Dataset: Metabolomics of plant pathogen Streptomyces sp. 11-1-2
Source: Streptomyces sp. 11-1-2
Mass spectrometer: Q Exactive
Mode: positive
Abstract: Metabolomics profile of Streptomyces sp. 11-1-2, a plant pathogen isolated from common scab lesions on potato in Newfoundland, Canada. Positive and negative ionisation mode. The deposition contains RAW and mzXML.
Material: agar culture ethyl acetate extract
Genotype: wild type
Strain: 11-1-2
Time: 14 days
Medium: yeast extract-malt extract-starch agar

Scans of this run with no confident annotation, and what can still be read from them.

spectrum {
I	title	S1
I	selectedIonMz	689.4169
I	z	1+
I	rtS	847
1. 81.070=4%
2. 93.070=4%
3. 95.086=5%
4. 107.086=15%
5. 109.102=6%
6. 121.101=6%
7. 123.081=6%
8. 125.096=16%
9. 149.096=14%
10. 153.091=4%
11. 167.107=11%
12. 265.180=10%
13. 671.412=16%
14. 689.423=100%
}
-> Small ions: 153.091 C9H13O2+, 149.096 C10H13O+, 125.096 C8H13O+, 123.081 C8H11O+, 121.101 C9H13+, 109.102 C8H13+, 107.086 C8H11+, 95.086 C7H11+, 93.070 C7H9+, 81.070 C6H9+.

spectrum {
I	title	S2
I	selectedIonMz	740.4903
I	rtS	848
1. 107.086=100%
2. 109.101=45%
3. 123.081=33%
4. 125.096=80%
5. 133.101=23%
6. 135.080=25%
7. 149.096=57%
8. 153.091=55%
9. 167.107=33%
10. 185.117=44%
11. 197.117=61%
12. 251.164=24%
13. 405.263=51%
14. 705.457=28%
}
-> Small ions: 149.096 C10H13O+, 135.080 C9H11O+, 133.101 C10H13+, 125.096 C8H13O+, 123.081 C8H11O+, 109.101 C8H13+, 107.086 C8H11+.

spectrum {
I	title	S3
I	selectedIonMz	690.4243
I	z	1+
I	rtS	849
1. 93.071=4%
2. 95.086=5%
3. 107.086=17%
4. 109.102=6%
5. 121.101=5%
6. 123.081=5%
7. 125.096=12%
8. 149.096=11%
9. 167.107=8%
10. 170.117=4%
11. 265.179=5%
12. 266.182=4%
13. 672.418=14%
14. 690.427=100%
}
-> Small ions: 149.096 C10H13O+, 125.096 C8H13O+, 123.081 C8H11O+, 121.101 C9H13+, 109.102 C8H13+, 107.086 C8H11+, 95.086 C7H11+.

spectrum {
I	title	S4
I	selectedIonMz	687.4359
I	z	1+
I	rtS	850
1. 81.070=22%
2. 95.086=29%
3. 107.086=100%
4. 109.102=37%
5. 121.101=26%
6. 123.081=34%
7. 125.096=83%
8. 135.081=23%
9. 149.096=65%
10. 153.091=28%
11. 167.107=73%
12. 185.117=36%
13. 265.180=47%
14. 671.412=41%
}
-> Small ions: 149.096 C10H13O+, 135.081 C9H11O+, 125.096 C8H13O+, 123.081 C8H11O+, 121.101 C9H13+, 109.102 C8H13+, 107.086 C8H11+, 95.086 C7H11+, 81.070 C6H9+. Formula candidates: C38H65NaO7P+ 0.09.

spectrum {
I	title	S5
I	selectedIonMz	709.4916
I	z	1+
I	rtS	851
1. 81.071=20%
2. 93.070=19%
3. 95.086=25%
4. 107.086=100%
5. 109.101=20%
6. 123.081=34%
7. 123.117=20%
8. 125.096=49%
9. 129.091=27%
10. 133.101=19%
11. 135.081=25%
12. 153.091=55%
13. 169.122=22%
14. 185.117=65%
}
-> C40H69O10+; most likely C40H68O10 as [M+H]+. No structure assigned.
Peak assignments: 81.071 = C6H9+ | 93.070 = C7H9+ | 95.086 = C7H11+ | 107.086 = C8H11+ | 109.101 = C8H13+ | 123.081 = C8H11O+ | 123.117 = C9H15+ | 125.096 = C8H13O+ | 129.091 = C7H13O2+ | 133.101 = C10H13+ | 135.081 = C9H11O+ | 153.091 = C9H13O2+ | 169.122 = C10H17O2+ | 185.117 = C10H17O3+

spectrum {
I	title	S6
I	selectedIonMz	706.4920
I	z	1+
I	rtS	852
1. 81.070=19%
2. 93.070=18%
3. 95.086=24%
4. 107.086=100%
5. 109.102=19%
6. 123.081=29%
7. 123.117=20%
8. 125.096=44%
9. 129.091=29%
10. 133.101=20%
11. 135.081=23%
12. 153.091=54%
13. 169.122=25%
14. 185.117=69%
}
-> Small ions: 169.122 C10H17O2+, 135.081 C9H11O+, 133.101 C10H13+, 129.091 C7H13O2+, 125.096 C8H13O+, 123.117 C9H15+, 123.081 C8H11O+, 109.102 C8H13+, 107.086 C8H11+, 95.086 C7H11+, 93.070 C7H9+, 81.070 C6H9+.

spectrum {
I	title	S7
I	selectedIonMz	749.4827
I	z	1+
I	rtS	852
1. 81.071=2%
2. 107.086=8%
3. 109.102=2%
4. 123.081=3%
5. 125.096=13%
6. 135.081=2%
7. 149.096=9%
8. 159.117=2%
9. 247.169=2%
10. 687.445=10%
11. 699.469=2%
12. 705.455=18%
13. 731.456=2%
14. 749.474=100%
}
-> Small ions: 159.117 C12H15+, 149.096 C10H13O+, 135.081 C9H11O+, 125.096 C8H13O+, 123.081 C8H11O+, 109.102 C8H13+, 107.086 C8H11+.

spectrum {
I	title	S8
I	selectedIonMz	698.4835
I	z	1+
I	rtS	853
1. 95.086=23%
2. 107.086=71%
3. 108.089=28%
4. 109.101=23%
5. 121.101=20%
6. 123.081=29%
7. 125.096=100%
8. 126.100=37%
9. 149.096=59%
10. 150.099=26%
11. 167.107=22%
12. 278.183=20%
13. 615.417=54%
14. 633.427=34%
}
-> C38H68NO10+; most likely C38H64O10 as [M+NH4]+. No structure assigned.
Peak assignments: 95.086 = C7H11+ | 107.086 = C8H11+ | 109.101 = C8H13+ | 121.101 = C9H13+ | 123.081 = C8H11O+ | 125.096 = C8H13O+ | 149.096 = C10H13O+ | 167.107 = C10H15O2+

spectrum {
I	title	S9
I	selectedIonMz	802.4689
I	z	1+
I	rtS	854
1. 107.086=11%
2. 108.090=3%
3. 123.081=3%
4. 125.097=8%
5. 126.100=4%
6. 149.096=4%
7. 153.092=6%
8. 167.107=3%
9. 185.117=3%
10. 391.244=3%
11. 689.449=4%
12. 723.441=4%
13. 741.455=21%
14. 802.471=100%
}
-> Small ions: 167.107 C10H15O2+, 153.092 C9H13O2+, 149.096 C10H13O+, 125.097 C8H13O+, 123.081 C8H11O+, 107.086 C8H11+.

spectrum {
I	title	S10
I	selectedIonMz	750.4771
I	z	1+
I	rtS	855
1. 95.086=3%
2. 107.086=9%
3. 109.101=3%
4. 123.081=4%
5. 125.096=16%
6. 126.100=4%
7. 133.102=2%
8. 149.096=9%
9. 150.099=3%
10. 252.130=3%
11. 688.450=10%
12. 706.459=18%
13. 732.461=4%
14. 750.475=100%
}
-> Small ions: 149.096 C10H13O+, 133.102 C10H13+, 125.096 C8H13O+, 123.081 C8H11O+, 109.101 C8H13+, 107.086 C8H11+, 95.086 C7H11+.

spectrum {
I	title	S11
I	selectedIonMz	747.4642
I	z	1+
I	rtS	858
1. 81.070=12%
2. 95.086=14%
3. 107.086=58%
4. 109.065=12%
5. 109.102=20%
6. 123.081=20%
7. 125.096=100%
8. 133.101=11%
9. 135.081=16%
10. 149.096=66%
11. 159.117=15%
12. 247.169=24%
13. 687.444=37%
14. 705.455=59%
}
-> [M+Na]+ of C40H68O11; probably Nigericin, COC1CC(CC2CCC(C)C(C(C)C(=O)O)O2)OC2(OC(C)(C3CCC(C)(C4OC(C5OC(O)(CO)C(C)CC5C)CC4C)O3)CC2C)C1C or a near isomer. Another ion of the same compound would help confirm this.
Peak assignments: 81.070 = C6H9+ | 95.086 = C7H11+ | 107.086 = C8H11+ | 109.065 = C7H9O+ | 109.102 = C8H13+ | 123.081 = C8H11O+ | 125.096 = C8H13O+ | 133.101 = C10H13+ | 135.081 = C9H11O+ | 149.096 = C10H13O+ | 159.117 = C12H15+ | 247.169 = C16H23O2+ | 687.444 = C38H64NaO9+ | 705.455 = C38H66NaO10+

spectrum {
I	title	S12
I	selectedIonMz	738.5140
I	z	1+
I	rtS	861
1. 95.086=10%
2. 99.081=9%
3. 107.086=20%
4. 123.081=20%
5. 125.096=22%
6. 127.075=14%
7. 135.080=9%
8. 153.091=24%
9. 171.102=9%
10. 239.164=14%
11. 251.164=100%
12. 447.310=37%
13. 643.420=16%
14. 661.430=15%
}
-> Tentative composition C41H72NO10+. Another ion of the same compound would help confirm this.
Peak assignments: 95.086 = C7H11+ | 99.081 = C6H11O+ | 107.086 = C8H11+ | 123.081 = C8H11O+ | 125.096 = C8H13O+ | 127.075 = C7H11O2+ | 135.080 = C9H11O+ | 153.091 = C9H13O2+ | 171.102 = C9H15O3+ | 239.164 = C14H23O3+ | 251.164 = C15H23O3+ | 447.310 = C27H43O5+ | 643.420 = C38H59O8+ | 661.430 = C38H61O9+

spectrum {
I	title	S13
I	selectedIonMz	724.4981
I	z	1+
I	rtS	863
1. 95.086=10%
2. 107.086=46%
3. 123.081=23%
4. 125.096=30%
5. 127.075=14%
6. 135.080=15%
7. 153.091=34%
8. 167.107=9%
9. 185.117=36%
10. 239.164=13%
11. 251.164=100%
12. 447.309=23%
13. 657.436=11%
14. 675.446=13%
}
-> Small ions: 135.080 C9H11O+, 127.075 C7H11O2+, 125.096 C8H13O+, 123.081 C8H11O+, 107.086 C8H11+, 95.086 C7H11+. Formula candidates: C40H70NO10+ 0.48.

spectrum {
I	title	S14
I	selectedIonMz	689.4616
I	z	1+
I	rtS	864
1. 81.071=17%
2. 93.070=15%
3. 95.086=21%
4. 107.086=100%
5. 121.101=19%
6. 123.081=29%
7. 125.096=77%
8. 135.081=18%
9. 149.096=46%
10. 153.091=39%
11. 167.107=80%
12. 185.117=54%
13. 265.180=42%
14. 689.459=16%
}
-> C40H65O9+; most likely C40H64O9 as [M+H]+. No structure assigned.
Peak assignments: 81.071 = C6H9+ | 93.070 = C7H9+ | 95.086 = C7H11+ | 107.086 = C8H11+ | 121.101 = C9H13+ | 123.081 = C8H11O+ | 125.096 = C8H13O+ | 135.081 = C9H11O+ | 149.096 = C10H13O+ | 153.091 = C9H13O2+ | 167.107 = C10H15O2+ | 185.117 = C10H17O3+ | 265.180 = C16H25O3+ | 689.459 = C40H65O9+ (precursor)

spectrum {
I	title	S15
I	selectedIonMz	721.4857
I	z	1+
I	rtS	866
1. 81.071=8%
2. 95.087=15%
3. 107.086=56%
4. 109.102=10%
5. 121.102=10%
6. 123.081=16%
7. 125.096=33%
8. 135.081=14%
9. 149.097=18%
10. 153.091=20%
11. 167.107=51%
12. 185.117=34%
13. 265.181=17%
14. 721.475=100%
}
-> C41H69O10+; most likely C41H68O10 as [M+H]+. No structure assigned.
Candidates for C41H68O10 [M+H]+, with the chance of each: COC(=O)C(C)C1OC(CC2CC(OC)C(C)C3(O2)OC(C)(C2CCC(C)(C4OC(C5OC(C=O)C(C)CC5C)CC4C)O2)CC3C)CCC1C (in silico) (10%) | other (90%)
Peak assignments: 81.071 = C6H9+ | 95.087 = C7H11+ | 107.086 = C8H11+ | 109.102 = C8H13+ | 121.102 = C9H13+ | 123.081 = C8H11O+ | 125.096 = C8H13O+ | 135.081 = C9H11O+ | 149.097 = C10H13O+ | 153.091 = C9H13O2+ | 167.107 = C10H15O2+ | 185.117 = C10H17O3+ | 265.181 = C16H25O3+

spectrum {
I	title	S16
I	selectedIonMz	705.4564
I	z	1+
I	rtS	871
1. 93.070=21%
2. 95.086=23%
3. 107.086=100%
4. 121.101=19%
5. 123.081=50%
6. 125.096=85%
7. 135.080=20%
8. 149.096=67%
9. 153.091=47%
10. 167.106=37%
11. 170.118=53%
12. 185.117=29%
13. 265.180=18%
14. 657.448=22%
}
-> Tentative composition C40H65O10+.
Peak assignments: 93.070 = C7H9+ | 95.086 = C7H11+ | 107.086 = C8H11+ | 121.101 = C9H13+ | 123.081 = C8H11O+ | 125.096 = C8H13O+ | 135.080 = C9H11O+ | 149.096 = C10H13O+ | 153.091 = C9H13O2+ | 167.106 = C10H15O2+ | 185.117 = C10H17O3+ | 265.180 = C16H25O3+

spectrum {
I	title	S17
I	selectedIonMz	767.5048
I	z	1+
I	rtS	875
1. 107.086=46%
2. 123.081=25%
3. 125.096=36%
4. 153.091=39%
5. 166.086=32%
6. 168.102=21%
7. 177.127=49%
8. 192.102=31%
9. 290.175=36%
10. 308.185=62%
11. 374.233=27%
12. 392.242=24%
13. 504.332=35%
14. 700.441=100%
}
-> Small ions: 125.096 C8H13O+, 123.081 C8H11O+, 107.086 C8H11+.

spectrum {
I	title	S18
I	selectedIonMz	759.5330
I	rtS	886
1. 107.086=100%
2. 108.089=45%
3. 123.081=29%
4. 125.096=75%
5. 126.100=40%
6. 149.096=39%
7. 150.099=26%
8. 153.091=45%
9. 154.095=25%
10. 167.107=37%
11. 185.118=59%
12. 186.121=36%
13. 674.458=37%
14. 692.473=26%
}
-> Small ions: 153.091 C9H13O2+, 149.096 C10H13O+, 125.096 C8H13O+, 123.081 C8H11O+, 107.086 C8H11+.

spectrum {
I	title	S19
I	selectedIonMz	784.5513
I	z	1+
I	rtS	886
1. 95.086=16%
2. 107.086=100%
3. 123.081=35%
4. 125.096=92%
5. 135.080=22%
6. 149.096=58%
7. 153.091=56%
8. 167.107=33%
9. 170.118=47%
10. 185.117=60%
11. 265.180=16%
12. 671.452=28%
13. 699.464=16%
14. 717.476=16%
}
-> Small ions: 170.118 C9H16NO2+, 149.096 C10H13O+, 135.080 C9H11O+, 125.096 C8H13O+, 123.081 C8H11O+, 107.086 C8H11+, 95.086 C7H11+.

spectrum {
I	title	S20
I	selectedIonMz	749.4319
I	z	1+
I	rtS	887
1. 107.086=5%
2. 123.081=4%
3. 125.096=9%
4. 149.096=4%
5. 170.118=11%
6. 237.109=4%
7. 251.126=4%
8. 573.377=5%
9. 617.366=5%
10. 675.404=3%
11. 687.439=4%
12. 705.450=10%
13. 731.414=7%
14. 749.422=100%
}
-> Small ions: 170.118 C9H16NO2+, 149.096 C10H13O+, 125.096 C8H13O+, 123.081 C8H11O+, 107.086 C8H11+.

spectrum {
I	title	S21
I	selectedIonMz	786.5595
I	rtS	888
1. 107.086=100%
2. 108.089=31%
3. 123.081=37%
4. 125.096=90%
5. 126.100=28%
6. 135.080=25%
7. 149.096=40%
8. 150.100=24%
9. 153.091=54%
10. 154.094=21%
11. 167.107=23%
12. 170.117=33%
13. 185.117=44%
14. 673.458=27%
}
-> Small ions: 149.096 C10H13O+, 135.080 C9H11O+, 125.096 C8H13O+, 123.081 C8H11O+, 107.086 C8H11+.

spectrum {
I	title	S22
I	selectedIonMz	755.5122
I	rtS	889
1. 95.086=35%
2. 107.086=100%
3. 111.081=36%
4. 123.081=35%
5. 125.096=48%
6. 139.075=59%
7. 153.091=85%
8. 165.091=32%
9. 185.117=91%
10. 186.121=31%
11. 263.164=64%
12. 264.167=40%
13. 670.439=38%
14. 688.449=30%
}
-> C41H72NO11+; most likely C41H68O11 as [M+NH4]+. No structure assigned. What was isolated is the M+1 isotope of that ion.

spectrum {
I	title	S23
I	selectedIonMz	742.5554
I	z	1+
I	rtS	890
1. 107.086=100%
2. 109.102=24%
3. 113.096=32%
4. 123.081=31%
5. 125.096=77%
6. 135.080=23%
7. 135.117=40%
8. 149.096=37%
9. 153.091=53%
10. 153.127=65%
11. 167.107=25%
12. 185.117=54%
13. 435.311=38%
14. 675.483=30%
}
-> Small ions: 153.127 C10H17O+, 149.096 C10H13O+, 135.117 C10H15+, 135.080 C9H11O+, 125.096 C8H13O+, 123.081 C8H11O+, 113.096 C7H13O+, 109.102 C8H13+, 107.086 C8H11+.

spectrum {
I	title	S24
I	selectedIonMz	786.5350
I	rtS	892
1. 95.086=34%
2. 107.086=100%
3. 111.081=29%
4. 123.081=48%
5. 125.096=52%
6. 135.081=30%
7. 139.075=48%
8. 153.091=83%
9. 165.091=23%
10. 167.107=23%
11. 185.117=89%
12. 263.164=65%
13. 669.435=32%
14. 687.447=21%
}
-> Small ions: 135.081 C9H11O+, 125.096 C8H13O+, 123.081 C8H11O+, 111.081 C7H11O+, 107.086 C8H11+, 95.086 C7H11+.

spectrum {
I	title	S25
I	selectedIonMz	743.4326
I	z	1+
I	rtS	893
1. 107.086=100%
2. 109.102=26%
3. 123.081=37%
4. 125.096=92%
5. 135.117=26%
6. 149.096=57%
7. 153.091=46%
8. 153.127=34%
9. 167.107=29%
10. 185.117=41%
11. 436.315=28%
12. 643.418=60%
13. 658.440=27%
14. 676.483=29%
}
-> Small ions: 153.127 C10H17O+, 153.091 C9H13O2+, 149.096 C10H13O+, 135.117 C10H15+, 125.096 C8H13O+, 123.081 C8H11O+, 109.102 C8H13+, 107.086 C8H11+. Formula candidates: C37H63N2O13+ 0.12.

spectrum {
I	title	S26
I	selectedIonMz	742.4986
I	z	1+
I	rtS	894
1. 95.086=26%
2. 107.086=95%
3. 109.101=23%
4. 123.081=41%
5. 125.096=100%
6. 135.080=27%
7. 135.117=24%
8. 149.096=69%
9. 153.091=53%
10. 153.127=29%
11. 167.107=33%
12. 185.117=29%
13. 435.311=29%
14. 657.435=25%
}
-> Small ions: 153.127 C10H17O+, 149.096 C10H13O+, 135.117 C10H15+, 135.080 C9H11O+, 125.096 C8H13O+, 123.081 C8H11O+, 109.101 C8H13+, 107.086 C8H11+, 95.086 C7H11+.

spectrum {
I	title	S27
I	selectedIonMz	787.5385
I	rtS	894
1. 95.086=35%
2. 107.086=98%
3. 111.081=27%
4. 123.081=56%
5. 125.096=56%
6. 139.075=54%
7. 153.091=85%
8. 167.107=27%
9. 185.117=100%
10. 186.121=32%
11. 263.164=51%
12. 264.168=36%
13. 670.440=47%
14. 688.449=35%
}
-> Small ions: 125.096 C8H13O+, 123.081 C8H11O+, 111.081 C7H11O+, 107.086 C8H11+, 95.086 C7H11+.

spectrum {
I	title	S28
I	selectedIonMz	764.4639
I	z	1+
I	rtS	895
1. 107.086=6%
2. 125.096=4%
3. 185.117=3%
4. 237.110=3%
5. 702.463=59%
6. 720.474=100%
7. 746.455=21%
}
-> Precursor loses H2O to 746.455, CO2 to 720.474. Small ions: 107.086 C8H11+.

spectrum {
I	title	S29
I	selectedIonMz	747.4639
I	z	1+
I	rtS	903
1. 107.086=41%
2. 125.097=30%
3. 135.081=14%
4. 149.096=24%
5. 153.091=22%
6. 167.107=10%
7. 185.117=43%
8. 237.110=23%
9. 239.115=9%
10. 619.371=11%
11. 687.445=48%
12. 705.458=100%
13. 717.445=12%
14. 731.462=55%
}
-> Tentatively Nigericin, COC1CC(CC2CCC(C)C(C(C)C(=O)O)O2)OC2(OC(C)(C3CCC(C)(C4OC(C5OC(O)(CO)C(C)CC5C)CC4C)O3)CC2C)C1C or a related isomer (C40H68O11, [M+Na]+). Another ion of the same compound would help confirm this.
Peak assignments: 107.086 = C8H11+ | 125.097 = C8H13O+ | 135.081 = C9H11O+ | 149.096 = C10H13O+ | 153.091 = C9H13O2+ | 167.107 = C10H15O2+ | 185.117 = C10H17O3+ | 237.110 = C11H18NaO4+ | 687.445 = C38H64NaO9+ | 705.458 = C40H65O10+
